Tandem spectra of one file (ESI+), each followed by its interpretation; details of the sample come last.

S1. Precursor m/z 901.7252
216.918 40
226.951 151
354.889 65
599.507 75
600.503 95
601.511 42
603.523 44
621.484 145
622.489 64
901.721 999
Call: Ion formula probably C57H98NaO6+. RT = 12.1 min

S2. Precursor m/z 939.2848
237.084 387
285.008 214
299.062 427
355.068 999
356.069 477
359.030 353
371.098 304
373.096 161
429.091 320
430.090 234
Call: Likely siloxane background ion. RT = 10.1 min

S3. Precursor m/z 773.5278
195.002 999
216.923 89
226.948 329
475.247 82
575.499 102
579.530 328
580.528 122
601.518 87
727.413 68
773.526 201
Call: Ion C40H79NaO10P+, likely [M+Na]+ of C40H79O10P; structure open. Likely class: Glycerophospholipids. RT = 12.1 min.
Assigned peaks: 195.002: C3H9NaO6P+; 575.499: C35H68NaO4+; 579.530: C35H72NaO4+; 773.526: C40H79NaO10P+ (precursor)

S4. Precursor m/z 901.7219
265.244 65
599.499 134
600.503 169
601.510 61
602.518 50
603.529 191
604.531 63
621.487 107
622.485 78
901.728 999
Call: Ion formula probably C57H98NaO6+. A better scan would help confirm this. RT = 9.3 min

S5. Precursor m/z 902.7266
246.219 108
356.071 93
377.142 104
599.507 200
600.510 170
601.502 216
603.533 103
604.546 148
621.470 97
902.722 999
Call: Ion formula probably C57H98NaO6+. The selected precursor is its M+1 isotope peak. RT = 9.7 min

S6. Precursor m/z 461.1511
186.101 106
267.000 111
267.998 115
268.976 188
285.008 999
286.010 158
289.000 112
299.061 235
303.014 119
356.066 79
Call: Likely siloxane background ion. RT = 9.3 min

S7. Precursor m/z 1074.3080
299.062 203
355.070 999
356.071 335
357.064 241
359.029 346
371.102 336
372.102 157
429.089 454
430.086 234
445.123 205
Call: Likely siloxane background ion. RT = 10.5 min

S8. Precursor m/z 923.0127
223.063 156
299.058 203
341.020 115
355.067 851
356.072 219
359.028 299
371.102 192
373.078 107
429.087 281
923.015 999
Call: Likely siloxane background ion. RT = 10.2 min

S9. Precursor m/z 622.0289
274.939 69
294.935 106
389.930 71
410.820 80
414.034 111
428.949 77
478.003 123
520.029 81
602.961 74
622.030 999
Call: No confident match or formula. RT = 13.4 min

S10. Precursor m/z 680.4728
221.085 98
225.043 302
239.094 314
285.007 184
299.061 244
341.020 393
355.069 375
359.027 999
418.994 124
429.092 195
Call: Likely siloxane background ion. RT = 11.9 min

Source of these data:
MS platform: maXis
Sample metadata: run type: blank; method: C18 reversed phase, ESI, maXis Q-TOF
Data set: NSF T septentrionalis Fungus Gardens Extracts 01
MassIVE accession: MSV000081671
